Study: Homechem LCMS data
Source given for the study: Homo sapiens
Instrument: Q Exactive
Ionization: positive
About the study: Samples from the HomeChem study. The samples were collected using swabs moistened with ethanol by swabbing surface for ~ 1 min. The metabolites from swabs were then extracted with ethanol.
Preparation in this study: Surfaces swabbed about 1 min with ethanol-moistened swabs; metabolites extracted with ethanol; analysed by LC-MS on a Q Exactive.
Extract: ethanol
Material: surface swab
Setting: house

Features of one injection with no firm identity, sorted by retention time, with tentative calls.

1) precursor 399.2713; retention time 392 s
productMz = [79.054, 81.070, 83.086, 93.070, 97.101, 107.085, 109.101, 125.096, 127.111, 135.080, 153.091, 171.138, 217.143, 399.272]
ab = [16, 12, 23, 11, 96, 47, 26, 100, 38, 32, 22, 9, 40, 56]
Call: Best ion formula, uncertain: C22H39O6+. This scan alone may not settle the call. Estimated probability 0.81.
Annotated peaks: m/z 79.054 C6H7+; m/z 81.070 C6H9+; m/z 83.086 C6H11+; m/z 93.070 C7H9+; m/z 97.101 C7H13+; m/z 107.085 C8H11+; m/z 109.101 C8H13+; m/z 127.111 C8H15O+; m/z 153.091 C9H13O2+; m/z 171.138 C10H19O2+; m/z 217.143 C11H21O4+; m/z 399.272 precursor

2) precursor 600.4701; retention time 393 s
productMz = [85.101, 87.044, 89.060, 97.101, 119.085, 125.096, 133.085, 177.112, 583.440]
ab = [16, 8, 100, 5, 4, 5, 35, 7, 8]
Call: Likely formula C30H62O10 ([M+NH4]+, ion C30H66NO10+). This scan alone may not settle the call. Estimated probability 0.75.
Chance of each structure for C30H62O10 [M+NH4]+: CCCCCCCCCCOCC(C)OCC(C)OCCOCCOCCOCCOCCOCCOCCO, p=0.37; none of these, p=0.63
Annotated peaks: m/z 85.101 C6H13+; m/z 87.044 C4H7O2+; m/z 89.060 C4H9O2+; m/z 97.101 C7H13+; m/z 119.085 C9H11+; m/z 133.085 C6H13O3+; m/z 177.112 C8H17O4+; m/z 583.440 C30H63O10+ (loss of NH3)

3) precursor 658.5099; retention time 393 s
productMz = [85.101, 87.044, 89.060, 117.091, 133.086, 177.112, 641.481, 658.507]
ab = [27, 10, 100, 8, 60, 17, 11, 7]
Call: Tentatively C13-Alcohol-10-ethoxylate, CCCCCCCCCCCCCOCCOCCOCCOCCOCCOCCOCCOCCOCCOCCO or a related isomer (C33H68O11, [M+NH4]+). Class: Organooxygen compounds. Estimated probability 0.52.
Chance of each structure for C33H68O11 [M+NH4]+: C13-Alcohol-10-ethoxylate, CCCCCCCCCCCCCOCCOCCOCCOCCOCCOCCOCCOCCOCCOCCO, p=0.41; CC(C)CCCCCCCCCCOCCOCCOCCOCCOCCOCCOCCOCCOCCOCCO, p=0.05; none of these, p=0.54
Annotated peaks: m/z 85.101 C6H13+; m/z 87.044 C4H7O2+; m/z 89.060 C4H9O2+; m/z 117.091 C6H13O2+; m/z 133.086 C6H13O3+; m/z 177.112 C8H17O4+; m/z 641.481 C33H69O11+ (loss of NH3); m/z 658.507 precursor

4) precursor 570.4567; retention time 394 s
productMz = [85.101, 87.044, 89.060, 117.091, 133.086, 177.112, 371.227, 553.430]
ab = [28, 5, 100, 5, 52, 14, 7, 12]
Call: Likely formula C29H60O9 ([M+NH4]+, ion C29H64NO9+). Class: Organooxygen compounds. Estimated probability 0.98.
Chance of each structure for C29H60O9 [M+NH4]+: CCCCCCCCCCCCCOCCOCCOCCOCCOCCOCCOCCOCCO, p=0.24; CCCCCCCCCCCCOCCOCCOCCOCCOCCOCCOCCOCCOC, p=0.04; CC(C)CCCCCCCCCCOCCOCCOCCOCCOCCOCCOCCOCCO, p=0.03; none of these, p=0.69
Annotated peaks: m/z 85.101 C6H13+; m/z 87.044 C4H7O2+; m/z 89.060 C4H9O2+; m/z 117.091 C6H13O2+; m/z 133.086 C6H13O3+; m/z 177.112 C8H17O4+; m/z 371.227 C16H35O9+; m/z 553.430 C29H61O9+ (loss of NH3)

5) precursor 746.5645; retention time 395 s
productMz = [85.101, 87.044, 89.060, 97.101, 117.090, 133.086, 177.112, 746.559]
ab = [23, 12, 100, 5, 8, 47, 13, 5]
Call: Tentatively CCCCCCCCCCCCCOCCOCCOCCOCCOCCOCCOCCOCCOCCOCCOCCOCCO or a related isomer (C37H76O13, [M+NH4]+). Estimated probability 0.50.
Chance of each structure for C37H76O13 [M+NH4]+: CCCCCCCCCCCCCOCCOCCOCCOCCOCCOCCOCCOCCOCCOCCOCCOCCO, p=0.37; CC(C)CCCCCCCCCCOCCOCCOCCOCCOCCOCCOCCOCCOCCOCCOCCOCCO, p=0.04; none of these, p=0.59
Annotated peaks: m/z 85.101 C6H13+; m/z 87.044 C4H7O2+; m/z 89.060 C4H9O2+; m/z 97.101 C7H13+; m/z 117.090 C6H13O2+; m/z 133.086 C6H13O3+; m/z 177.112 C8H17O4+; m/z 746.559 precursor

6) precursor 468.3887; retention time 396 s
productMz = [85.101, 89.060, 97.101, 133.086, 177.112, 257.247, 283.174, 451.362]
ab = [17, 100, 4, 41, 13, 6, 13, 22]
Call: Likely formula C24H50O7 ([M+NH4]+, ion C24H54NO7+). Class: Organooxygen compounds. Estimated probability 0.82.
Chance of each structure for C24H50O7 [M+NH4]+: Hexaethylene glycol monododecyl ether, CCCCCCCCCCCCOCCOCCOCCOCCOCCOCCO, p=0.38; CCCCCCCCCCC(C)OCCOCCOCCOCCOCCOCCO (in silico), p=0.05; none of these, p=0.57
Annotated peaks: m/z 85.101 C6H13+; m/z 97.101 C7H13+; m/z 257.247 C16H33O2+; m/z 283.174 C12H27O7+; m/z 451.362 C24H51O7+ (loss of NH3)

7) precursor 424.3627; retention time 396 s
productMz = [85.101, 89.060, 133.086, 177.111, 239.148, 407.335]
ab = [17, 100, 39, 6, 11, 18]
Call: [M+NH4]+ of C22H46O6; probably Laureth-5, CCCCCCCCCCCCOCCOCCOCCOCCOCCO or a near isomer. Class: Organooxygen compounds. Estimated probability 0.82.
Chance of each structure for C22H46O6 [M+NH4]+: Laureth-5, CCCCCCCCCCCCOCCOCCOCCOCCOCCO, p=0.82; none of these, p=0.18
Annotated peaks: m/z 85.101 C6H13+; m/z 239.148 C10H23O6+; m/z 407.335 C22H47O6+ (loss of NH3)

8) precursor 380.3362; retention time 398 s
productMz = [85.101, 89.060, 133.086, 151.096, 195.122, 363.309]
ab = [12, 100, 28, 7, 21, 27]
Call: [M+NH4]+ of C20H42O5; probably 3,6,9,12-Tetraoxatetracosan-1-ol, CCCCCCCCCCCCOCCOCCOCCOCCO or a near isomer. Class: Organooxygen compounds. Estimated probability 0.82.
Chance of each structure for C20H42O5 [M+NH4]+: 3,6,9,12-Tetraoxatetracosan-1-ol, CCCCCCCCCCCCOCCOCCOCCOCCO, p=0.82; 2-[2-[2-[2-(3-methylundecoxy)ethoxy]ethoxy]ethoxy]ethanol, CCCCCCCCC(C)CCOCCOCCOCCOCCO, p=0.06; none of these, p=0.12
Annotated peaks: m/z 85.101 C6H13+; m/z 151.096 C6H15O4+; m/z 195.122 C8H19O5+; m/z 363.309 C20H43O5+ (loss of NH3)

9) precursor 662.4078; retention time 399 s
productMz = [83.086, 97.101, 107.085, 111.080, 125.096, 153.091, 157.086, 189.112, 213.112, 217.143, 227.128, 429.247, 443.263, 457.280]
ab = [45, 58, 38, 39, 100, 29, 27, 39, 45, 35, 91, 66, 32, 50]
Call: Small ions: 111.080 C7H11O+, 107.085 C8H11+, 97.101 C7H13+, 83.086 C6H11+. Formula candidates: C33H60NO12+ (100% of fragment height).

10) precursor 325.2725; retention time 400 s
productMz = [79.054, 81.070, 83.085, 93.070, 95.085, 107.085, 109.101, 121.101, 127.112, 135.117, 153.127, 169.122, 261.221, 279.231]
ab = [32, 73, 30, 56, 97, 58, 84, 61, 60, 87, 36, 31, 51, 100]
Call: Likely formula C20H36O3 ([M+H]+, ion C20H37O3+). Class: Fatty Acyls. Estimated probability 0.87.
Annotated peaks: m/z 79.054 C6H7+; m/z 81.070 C6H9+; m/z 83.085 C6H11+; m/z 93.070 C7H9+; m/z 95.085 C7H11+; m/z 107.085 C8H11+; m/z 109.101 C8H13+; m/z 127.112 C8H15O+; m/z 135.117 C10H15+; m/z 153.127 C10H17O+; m/z 169.122 C10H17O2+; m/z 261.221 C18H29O+ (loss of C2H8O2); m/z 279.231 C18H31O2+ (loss of C2H6O)

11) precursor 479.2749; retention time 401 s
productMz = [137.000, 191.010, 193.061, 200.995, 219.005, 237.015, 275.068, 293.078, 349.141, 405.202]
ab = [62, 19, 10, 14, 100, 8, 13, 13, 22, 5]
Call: Formula candidates: C23H44O8P+ (94% of fragment height).

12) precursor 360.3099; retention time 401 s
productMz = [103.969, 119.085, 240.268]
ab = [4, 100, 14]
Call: Best ion formula, uncertain: C20H42NO4+. Another ion of the same compound would help confirm this. Estimated probability 0.68.
Annotated peaks: m/z 119.085 C9H11+; m/z 240.268 C16H34N+

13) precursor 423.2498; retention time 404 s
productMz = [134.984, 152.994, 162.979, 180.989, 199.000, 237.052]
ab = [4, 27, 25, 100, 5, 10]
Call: Tentatively dibutyl 2-dibutoxyphosphorylbutanedioate, CCCCOC(=O)CC(C(=O)OCCCC)P(=O)(OCCCC)OCCCC (C20H39O7P, [M+H]+). Class: Organic phosphonic acids and derivatives. Estimated probability 0.63.
Chance of each structure for C20H39O7P [M+H]+: dibutyl 2-dibutoxyphosphorylbutanedioate, CCCCOC(=O)CC(C(=O)OCCCC)P(=O)(OCCCC)OCCCC, p=0.63; none of these, p=0.37
Annotated peaks: m/z 134.984 C3H4O4P+; m/z 152.994 C3H6O5P+; m/z 162.979 C4H4O5P+; m/z 180.989 C4H6O6P+; m/z 199.000 C4H8O7P+; m/z 237.052 C8H14O6P+

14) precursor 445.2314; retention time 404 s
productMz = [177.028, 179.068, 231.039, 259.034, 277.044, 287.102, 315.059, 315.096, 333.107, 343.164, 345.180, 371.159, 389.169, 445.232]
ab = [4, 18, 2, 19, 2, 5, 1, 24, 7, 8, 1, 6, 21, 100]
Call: Tentatively dibutyl 2-dibutoxyphosphorylbutanedioate, CCCCOC(=O)CC(C(=O)OCCCC)P(=O)(OCCCC)OCCCC (C20H39O7P, [M+Na]+). Class: Organic phosphonic acids and derivatives. Estimated probability 0.54.
Chance of each structure for C20H39O7P [M+Na]+: dibutyl 2-dibutoxyphosphorylbutanedioate, CCCCOC(=O)CC(C(=O)OCCCC)P(=O)(OCCCC)OCCCC, p=0.54; CC(C)COC(=O)CC(C(=O)OCC(C)C)P(=O)(OCC(C)C)OCC(C)C (in silico), p=0.06; none of these, p=0.40
Annotated peaks: m/z 177.028 C4H11NaO4P+; m/z 179.068 C8H12NaO3+; m/z 231.039 C7H13NaO5P+; m/z 259.034 C8H13NaO6P+; m/z 277.044 C8H15NaO7P+; m/z 287.102 C11H21NaO5P+; m/z 315.096 C12H21NaO6P+; m/z 333.107 C12H23NaO7P+; m/z 343.164 C15H29NaO5P+; m/z 345.180 C15H31NaO5P+; m/z 371.159 C16H29NaO6P+ (loss of C4H10O); m/z 389.169 C16H31NaO7P+ (loss of C4H8); m/z 445.232 precursor

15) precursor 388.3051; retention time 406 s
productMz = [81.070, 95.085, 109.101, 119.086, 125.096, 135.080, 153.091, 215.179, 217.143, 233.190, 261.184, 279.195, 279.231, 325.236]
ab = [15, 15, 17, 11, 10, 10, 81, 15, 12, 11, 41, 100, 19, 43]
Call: Likely formula C21H38O5 ([M+NH4]+, ion C21H42NO5+). Estimated probability 0.78.
Chance of each structure for C21H38O5 [M+NH4]+: diethyl 9-oxoheptadecanedioate, CCOC(=O)CCCCCCCC(=O)CCCCCCCC(=O)OCC, p=0.45; diethyl 3-methyl-5-oxohexadecanedioate, CCOC(=O)CCCCCCCCCCC(=O)CC(C)CC(=O)OCC, p=0.03; none of these, p=0.52
Annotated peaks: m/z 81.070 C6H9+; m/z 95.085 C7H11+; m/z 109.101 C8H13+; m/z 119.086 C9H11+; m/z 153.091 C9H13O2+; m/z 217.143 C11H21O4+; m/z 279.231 C18H31O2+; m/z 325.236 C19H33O4+ (loss of C2H9NO)

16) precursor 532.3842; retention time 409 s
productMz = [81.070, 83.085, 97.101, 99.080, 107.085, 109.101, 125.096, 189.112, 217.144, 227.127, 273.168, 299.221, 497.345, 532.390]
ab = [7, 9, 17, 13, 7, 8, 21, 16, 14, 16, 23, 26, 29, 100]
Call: Losses from the precursor: H2O + NH3 to 497.345. Formula candidates: C28H54NO8+ (100% of fragment height). If C28H54NO8+: fragments: 497.345 C28H49O7+, 299.221 C17H31O4+, 273.168 C14H25O5+, 227.127 C12H19O4+, 217.144 C11H21O4+, 189.112 C9H17O4+, 109.101 C8H13+, 107.085 C8H11+, 99.080 C6H11O+, 97.101 C7H13+, 83.085 C6H11+, 81.070 C6H9+.

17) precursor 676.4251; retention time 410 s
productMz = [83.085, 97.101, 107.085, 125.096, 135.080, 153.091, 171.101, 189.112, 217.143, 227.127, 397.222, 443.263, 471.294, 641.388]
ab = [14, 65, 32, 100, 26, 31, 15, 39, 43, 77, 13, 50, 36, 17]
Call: Likely formula C34H58O12 ([M+NH4]+, ion C34H62NO12+). Estimated probability 0.77.
Annotated peaks: m/z 83.085 C6H11+; m/z 97.101 C7H13+; m/z 107.085 C8H11+; m/z 153.091 C9H13O2+; m/z 171.101 C9H15O3+; m/z 189.112 C9H17O4+; m/z 217.143 C11H21O4+; m/z 227.127 C12H19O4+; m/z 397.222 C21H33O7+; m/z 443.263 C23H39O8+; m/z 471.294 C25H43O8+; m/z 641.388 C34H57O11+ (loss of H2O + NH3)

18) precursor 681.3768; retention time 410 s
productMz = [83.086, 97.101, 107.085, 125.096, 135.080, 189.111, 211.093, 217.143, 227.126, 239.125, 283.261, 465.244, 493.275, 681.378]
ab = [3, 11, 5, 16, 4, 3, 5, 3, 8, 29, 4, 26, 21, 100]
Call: Best ion formula, uncertain: C34H58NaO12+. Another ion of the same compound would help confirm this. Estimated probability 0.72.
Annotated peaks: m/z 83.086 C6H11+; m/z 97.101 C7H13+; m/z 107.085 C8H11+; m/z 189.111 C9H17O4+; m/z 211.093 C9H16NaO4+; m/z 217.143 C11H21O4+; m/z 227.126 C12H19O4+; m/z 239.125 C11H20NaO4+; m/z 465.244 C23H38NaO8+; m/z 493.275 C25H42NaO8+; m/z 681.378 precursor

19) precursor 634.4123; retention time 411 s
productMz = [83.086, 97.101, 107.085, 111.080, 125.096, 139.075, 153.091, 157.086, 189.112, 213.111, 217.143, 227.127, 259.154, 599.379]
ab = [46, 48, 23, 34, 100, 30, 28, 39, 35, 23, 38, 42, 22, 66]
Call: Likely formula C32H56O11 ([M+NH4]+, ion C32H60NO11+). Estimated probability 0.82.
Annotated peaks: m/z 83.086 C6H11+; m/z 97.101 C7H13+; m/z 107.085 C8H11+; m/z 111.080 C7H11O+; m/z 139.075 C8H11O2+; m/z 153.091 C9H13O2+; m/z 157.086 C8H13O3+; m/z 189.112 C9H17O4+; m/z 213.111 C11H17O4+; m/z 217.143 C11H21O4+; m/z 227.127 C12H19O4+; m/z 259.154 C13H23O5+; m/z 599.379 C32H55O10+ (loss of H2O + NH3)

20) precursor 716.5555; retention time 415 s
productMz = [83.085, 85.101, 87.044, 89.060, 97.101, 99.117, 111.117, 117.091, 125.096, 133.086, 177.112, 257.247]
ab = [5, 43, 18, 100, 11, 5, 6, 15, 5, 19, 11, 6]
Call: Small ions: 117.091 C6H13O2+, 111.117 C8H15+, 99.117 C7H15+, 97.101 C7H13+, 89.060 C4H9O2+, 87.044 C4H7O2+, 85.101 C6H13+. Commonly read as 89.060 (polyethylene glycol unit), though other structures fit.

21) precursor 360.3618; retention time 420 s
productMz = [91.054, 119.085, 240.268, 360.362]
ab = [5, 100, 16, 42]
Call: Tentatively (4-ethylphenyl)methyl-dimethyl-tetradecylazanium, CCCCCCCCCCCCCC[N+](C)(C)Cc1ccc(CC)cc1 or a related isomer (C25H46N, [M]+). Class: Benzene and substituted derivatives. Estimated probability 0.62.
Chance of each structure for C25H46N [M]+: (4-ethylphenyl)methyl-dimethyl-tetradecylazanium, CCCCCCCCCCCCCC[N+](C)(C)Cc1ccc(CC)cc1, p=0.62; none of these, p=0.38
Annotated peaks: m/z 91.054 C7H7+; m/z 119.085 C9H11+; m/z 240.268 C16H34N+; m/z 360.362 precursor

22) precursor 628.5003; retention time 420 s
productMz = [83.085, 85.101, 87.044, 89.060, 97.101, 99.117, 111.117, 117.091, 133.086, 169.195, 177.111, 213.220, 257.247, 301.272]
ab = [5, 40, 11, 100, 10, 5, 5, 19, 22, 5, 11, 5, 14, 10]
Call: Tentatively CCCCCCCCCCCCCCOCCOCCOCCOCCOCCOCCOCCOCCOCCO or a related isomer (C32H66O10, [M+NH4]+). Class: Organooxygen compounds. Estimated probability 0.52.
Annotated peaks: m/z 83.085 C6H11+; m/z 85.101 C6H13+; m/z 87.044 C4H7O2+; m/z 89.060 C4H9O2+; m/z 97.101 C7H13+; m/z 99.117 C7H15+; m/z 111.117 C8H15+; m/z 117.091 C6H13O2+; m/z 133.086 C6H13O3+; m/z 169.195 C12H25+; m/z 177.111 C8H17O4+; m/z 213.220 C14H29O+; m/z 257.247 C16H33O2+; m/z 301.272 C18H37O3+

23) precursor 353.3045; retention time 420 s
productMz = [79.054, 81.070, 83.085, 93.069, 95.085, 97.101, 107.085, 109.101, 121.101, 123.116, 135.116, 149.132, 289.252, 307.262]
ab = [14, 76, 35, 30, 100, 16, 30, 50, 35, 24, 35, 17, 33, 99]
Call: Tentatively the lipid FA 20:2;O ethyl ester (C22H40O3, [M+H]+). Estimated probability 0.75.
Annotated peaks: m/z 79.054 C6H7+; m/z 81.070 C6H9+; m/z 83.085 C6H11+; m/z 93.069 C7H9+; m/z 95.085 C7H11+; m/z 97.101 C7H13+; m/z 107.085 C8H11+; m/z 109.101 C8H13+; m/z 123.116 C9H15+; m/z 135.116 C10H15+; m/z 149.132 C11H17+; m/z 289.252 C20H33O+ (loss of C2H8O2); m/z 307.262 C20H35O2+ (loss of C2H6O)

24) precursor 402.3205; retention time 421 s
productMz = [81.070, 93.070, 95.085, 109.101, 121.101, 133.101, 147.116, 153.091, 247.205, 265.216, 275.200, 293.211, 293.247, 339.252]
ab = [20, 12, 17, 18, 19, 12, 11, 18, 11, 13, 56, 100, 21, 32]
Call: Likely formula C22H40O5 ([M+NH4]+, ion C22H44NO5+). Estimated probability 0.81.
Annotated peaks: m/z 81.070 C6H9+; m/z 93.070 C7H9+; m/z 95.085 C7H11+; m/z 109.101 C8H13+; m/z 133.101 C10H13+; m/z 147.116 C11H15+; m/z 153.091 C9H13O2+; m/z 293.247 C19H33O2+; m/z 339.252 C20H35O4+ (loss of C2H9NO)

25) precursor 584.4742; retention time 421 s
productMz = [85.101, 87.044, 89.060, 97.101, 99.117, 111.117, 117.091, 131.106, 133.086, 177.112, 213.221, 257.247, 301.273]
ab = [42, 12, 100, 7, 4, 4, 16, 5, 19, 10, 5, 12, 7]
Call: Tentatively CCCCCCCCOCCOCCOCCOCCOCCOCCOCCOCCOCCCCCC or a related isomer (C30H62O9, [M+NH4]+). Class: Organooxygen compounds. Estimated probability 0.52.
Annotated peaks: m/z 85.101 C6H13+; m/z 87.044 C4H7O2+; m/z 89.060 C4H9O2+; m/z 97.101 C7H13+; m/z 99.117 C7H15+; m/z 111.117 C8H15+; m/z 117.091 C6H13O2+; m/z 131.106 C7H15O2+; m/z 133.086 C6H13O3+; m/z 177.112 C8H17O4+; m/z 213.221 C14H29O+; m/z 257.247 C16H33O2+; m/z 301.273 C18H37O3+

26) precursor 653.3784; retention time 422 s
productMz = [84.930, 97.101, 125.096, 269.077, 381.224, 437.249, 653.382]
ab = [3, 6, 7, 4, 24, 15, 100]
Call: Small ions: 97.101 C7H13+.

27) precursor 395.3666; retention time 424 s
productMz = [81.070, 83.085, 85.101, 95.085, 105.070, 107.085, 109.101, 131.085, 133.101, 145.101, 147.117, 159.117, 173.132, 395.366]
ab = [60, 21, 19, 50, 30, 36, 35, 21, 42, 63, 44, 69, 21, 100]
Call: Likely formula C29H50O2 ([M+H-2H2O]+, ion C29H47+). Class: Steroids and steroid derivatives. Estimated probability 0.85.
Annotated peaks: m/z 81.070 C6H9+; m/z 83.085 C6H11+; m/z 85.101 C6H13+; m/z 95.085 C7H11+; m/z 105.070 C8H9+; m/z 107.085 C8H11+; m/z 109.101 C8H13+; m/z 131.085 C10H11+; m/z 133.101 C10H13+; m/z 145.101 C11H13+; m/z 147.117 C11H15+; m/z 159.117 C12H15+; m/z 173.132 C13H17+; m/z 395.366 precursor

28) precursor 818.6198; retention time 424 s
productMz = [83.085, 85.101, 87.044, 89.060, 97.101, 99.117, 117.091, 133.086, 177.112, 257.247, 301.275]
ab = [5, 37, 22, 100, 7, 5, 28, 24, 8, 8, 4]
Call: Likely formula C41H84O14 ([M+NH4]+, ion C41H88NO14+). Estimated probability 0.82.
Chance of each structure for C41H84O14 [M+NH4]+: CCCCCCCCCCCCCCCOCCOCCOCCOCCOCCOCCOCCOCCOCCOCCOCCOCCOCCO, p=0.50; none of these, p=0.50
Annotated peaks: m/z 83.085 C6H11+; m/z 85.101 C6H13+; m/z 87.044 C4H7O2+; m/z 89.060 C4H9O2+; m/z 97.101 C7H13+; m/z 99.117 C7H15+; m/z 117.091 C6H13O2+; m/z 133.086 C6H13O3+; m/z 177.112 C8H17O4+; m/z 257.247 C16H33O2+; m/z 301.275 C18H37O3+

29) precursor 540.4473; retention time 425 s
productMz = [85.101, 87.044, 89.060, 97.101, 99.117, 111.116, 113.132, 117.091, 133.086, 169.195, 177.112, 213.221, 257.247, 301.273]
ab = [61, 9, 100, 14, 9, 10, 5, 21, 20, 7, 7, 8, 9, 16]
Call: Tentatively CCCCCCCCCCCCCCOCCOCCOCCOCCOCCOCCOCCO or a related isomer (C28H58O8, [M+NH4]+). Class: Organooxygen compounds. Estimated probability 0.52.
Chance of each structure for C28H58O8 [M+NH4]+: CCCCCCCCCCCCCCOCCOCCOCCOCCOCCOCCOCCO, p=0.16; CCCCCCCCCCCCOCC(C)OCC(C)OCCOCCOCCOCCOCCO, p=0.06; none of these, p=0.78
Annotated peaks: m/z 85.101 C6H13+; m/z 87.044 C4H7O2+; m/z 97.101 C7H13+; m/z 99.117 C7H15+; m/z 111.116 C8H15+; m/z 113.132 C8H17+; m/z 117.091 C6H13O2+; m/z 169.195 C12H25+; m/z 213.221 C14H29O+; m/z 257.247 C16H33O2+
